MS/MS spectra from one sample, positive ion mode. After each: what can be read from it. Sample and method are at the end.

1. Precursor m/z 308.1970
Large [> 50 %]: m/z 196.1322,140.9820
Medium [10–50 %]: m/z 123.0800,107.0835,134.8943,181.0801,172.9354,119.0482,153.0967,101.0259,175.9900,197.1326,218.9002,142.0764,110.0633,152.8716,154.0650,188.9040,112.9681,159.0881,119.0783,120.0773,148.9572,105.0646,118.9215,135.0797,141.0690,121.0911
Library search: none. No formula scored well. By mass alone: 141.0690 C11H9+. Retention time: 1217 s.

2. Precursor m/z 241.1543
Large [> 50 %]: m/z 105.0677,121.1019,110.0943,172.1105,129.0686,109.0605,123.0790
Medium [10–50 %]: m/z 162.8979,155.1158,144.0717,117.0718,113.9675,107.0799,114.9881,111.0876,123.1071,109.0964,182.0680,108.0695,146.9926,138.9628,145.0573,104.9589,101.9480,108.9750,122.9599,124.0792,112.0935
Tentative composition C12H21N2O3+. Some main peaks are unassigned, so the spectrum may be mixed. Retention time: 1218 s.

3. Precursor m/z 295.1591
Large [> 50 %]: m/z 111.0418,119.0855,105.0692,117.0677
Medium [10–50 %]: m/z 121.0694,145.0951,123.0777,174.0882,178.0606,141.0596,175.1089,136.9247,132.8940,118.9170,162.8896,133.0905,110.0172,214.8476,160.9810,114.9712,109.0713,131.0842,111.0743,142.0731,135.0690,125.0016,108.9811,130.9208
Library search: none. No formula scored well. By mass alone: 119.0855 C9H11+. Retention time: 1220 s.

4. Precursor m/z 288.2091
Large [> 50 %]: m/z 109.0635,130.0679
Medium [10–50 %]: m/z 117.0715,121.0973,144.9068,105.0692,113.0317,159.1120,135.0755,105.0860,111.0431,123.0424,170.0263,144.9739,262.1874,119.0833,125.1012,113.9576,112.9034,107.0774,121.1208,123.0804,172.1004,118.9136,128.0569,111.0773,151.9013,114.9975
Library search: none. No formula scored well. Retention time: 1223 s.

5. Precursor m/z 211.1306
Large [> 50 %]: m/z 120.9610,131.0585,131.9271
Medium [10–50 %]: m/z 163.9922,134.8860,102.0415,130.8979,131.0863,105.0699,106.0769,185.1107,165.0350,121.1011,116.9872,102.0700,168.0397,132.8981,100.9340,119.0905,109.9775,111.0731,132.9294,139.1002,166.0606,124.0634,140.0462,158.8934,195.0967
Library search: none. No formula scored well. Retention time: 1226 s.

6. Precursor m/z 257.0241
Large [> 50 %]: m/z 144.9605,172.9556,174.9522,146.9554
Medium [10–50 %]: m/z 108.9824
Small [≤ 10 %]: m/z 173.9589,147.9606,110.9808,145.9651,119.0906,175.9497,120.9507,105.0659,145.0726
Reads as inorganic or metal-containing ion. Confidence 0.80. Retention time: 1230 s.

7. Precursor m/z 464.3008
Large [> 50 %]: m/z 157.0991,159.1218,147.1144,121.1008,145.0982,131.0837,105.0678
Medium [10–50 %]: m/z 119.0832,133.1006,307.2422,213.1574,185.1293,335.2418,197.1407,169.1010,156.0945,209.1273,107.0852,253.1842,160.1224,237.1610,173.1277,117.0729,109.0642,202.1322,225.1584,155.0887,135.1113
Tentative composition C26H42NO6+. Some main peaks are unassigned, so the spectrum may be mixed. Retention time: 1232 s.

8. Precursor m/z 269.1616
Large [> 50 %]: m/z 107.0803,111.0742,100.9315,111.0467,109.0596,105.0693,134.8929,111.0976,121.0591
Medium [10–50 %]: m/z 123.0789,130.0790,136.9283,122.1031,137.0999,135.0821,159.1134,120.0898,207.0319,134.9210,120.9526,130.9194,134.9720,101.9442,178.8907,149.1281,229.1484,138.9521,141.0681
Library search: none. No formula scored well. By mass alone: 149.1281 C6H17N2O2+, 105.0693 C8H9+. Retention time: 1233 s.

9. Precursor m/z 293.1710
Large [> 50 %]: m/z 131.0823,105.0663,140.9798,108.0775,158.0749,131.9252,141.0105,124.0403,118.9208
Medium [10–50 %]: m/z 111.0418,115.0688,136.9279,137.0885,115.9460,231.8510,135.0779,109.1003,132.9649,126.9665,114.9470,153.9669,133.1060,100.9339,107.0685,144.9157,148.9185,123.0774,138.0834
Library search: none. No formula scored well. By mass alone: 109.1003 C8H13+. Retention time: 1236 s.

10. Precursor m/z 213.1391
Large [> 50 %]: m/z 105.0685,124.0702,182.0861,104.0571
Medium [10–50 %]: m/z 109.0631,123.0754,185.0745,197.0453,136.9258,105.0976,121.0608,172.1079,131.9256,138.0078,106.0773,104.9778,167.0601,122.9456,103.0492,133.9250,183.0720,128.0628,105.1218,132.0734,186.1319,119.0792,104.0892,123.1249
Tentative composition C14H17N2+. The call may need more than this one scan. Some main peaks are unassigned, so the spectrum may be mixed. Retention time: 1238 s.

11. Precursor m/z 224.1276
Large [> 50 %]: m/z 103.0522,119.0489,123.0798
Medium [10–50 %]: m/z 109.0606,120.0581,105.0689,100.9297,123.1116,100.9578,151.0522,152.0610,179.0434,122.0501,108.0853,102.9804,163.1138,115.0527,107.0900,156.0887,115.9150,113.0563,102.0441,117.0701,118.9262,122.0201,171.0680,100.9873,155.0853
Tentative composition C12H18NO3+. Some main peaks are unassigned, so the spectrum may be mixed. Retention time: 1239 s.

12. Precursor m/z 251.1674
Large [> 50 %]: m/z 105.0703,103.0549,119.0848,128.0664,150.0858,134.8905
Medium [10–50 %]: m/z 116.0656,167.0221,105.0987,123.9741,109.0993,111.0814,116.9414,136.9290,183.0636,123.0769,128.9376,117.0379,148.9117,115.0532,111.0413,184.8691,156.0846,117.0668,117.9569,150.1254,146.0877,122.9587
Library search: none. Formula candidates: C12H27O3S+ (29% of fragment height). Retention time: 1242 s.

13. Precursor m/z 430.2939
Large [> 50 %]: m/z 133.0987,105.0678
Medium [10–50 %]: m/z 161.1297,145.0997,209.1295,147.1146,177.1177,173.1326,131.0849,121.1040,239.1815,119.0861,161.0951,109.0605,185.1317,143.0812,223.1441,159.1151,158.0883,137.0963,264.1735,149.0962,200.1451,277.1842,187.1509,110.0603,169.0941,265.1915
Tentative composition C26H40NO4+. Some main peaks are unassigned, so the spectrum may be mixed. Retention time: 1244 s.

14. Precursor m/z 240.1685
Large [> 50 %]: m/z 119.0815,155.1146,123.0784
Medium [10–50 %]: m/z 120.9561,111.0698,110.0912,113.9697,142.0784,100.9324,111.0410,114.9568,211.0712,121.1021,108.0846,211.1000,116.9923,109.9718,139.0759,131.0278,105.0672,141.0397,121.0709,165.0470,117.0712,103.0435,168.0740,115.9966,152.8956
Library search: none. No formula scored well. Retention time: 1246 s.

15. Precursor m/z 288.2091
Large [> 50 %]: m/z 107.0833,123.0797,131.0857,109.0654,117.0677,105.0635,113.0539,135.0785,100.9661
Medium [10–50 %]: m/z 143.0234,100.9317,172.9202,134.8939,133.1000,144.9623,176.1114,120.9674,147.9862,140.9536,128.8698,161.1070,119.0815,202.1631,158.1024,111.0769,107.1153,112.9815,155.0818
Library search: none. No formula scored well. By mass alone: 131.0857 C10H11+, 109.0654 C7H9O+. Retention time: 1247 s.

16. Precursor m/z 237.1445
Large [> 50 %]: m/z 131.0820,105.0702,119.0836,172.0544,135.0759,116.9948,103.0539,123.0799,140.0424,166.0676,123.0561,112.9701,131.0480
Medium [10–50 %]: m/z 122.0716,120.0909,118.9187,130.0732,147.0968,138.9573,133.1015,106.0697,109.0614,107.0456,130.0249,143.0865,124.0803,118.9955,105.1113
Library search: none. No formula scored well. Retention time: 1248 s.

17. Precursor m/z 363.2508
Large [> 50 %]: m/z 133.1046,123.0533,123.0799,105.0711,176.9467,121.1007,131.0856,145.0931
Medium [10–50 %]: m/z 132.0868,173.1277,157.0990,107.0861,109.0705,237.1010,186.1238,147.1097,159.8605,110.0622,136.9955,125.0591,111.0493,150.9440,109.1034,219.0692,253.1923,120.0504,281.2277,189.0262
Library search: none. No formula scored well. By mass alone: 131.0856 C10H11+, 121.1007 C9H13+, 107.0861 C8H11+. Retention time: 1251 s.

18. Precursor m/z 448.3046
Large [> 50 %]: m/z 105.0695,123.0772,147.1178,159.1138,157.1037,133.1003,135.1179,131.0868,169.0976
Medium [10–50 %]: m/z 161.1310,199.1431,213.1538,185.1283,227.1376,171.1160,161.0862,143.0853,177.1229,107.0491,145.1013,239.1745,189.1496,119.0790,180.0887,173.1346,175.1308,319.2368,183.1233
Composition C26H42NO5+; not identified further. Some main peaks are unassigned, so the spectrum may be mixed. Retention time: 1253 s.

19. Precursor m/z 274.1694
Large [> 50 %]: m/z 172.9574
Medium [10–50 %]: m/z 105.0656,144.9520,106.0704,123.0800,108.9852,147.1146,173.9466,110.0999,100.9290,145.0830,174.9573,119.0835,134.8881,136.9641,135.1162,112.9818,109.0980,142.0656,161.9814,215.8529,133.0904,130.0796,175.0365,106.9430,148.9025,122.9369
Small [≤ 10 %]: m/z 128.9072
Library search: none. No formula scored well. By mass alone: 135.1162 C10H15+. Retention time: 1256 s.

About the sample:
Listed for the study as a whole: rat, mouse
Instrument: 6530 QTOF/MS
Preparation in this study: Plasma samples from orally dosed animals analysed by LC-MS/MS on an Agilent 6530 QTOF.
Material: plasma
Data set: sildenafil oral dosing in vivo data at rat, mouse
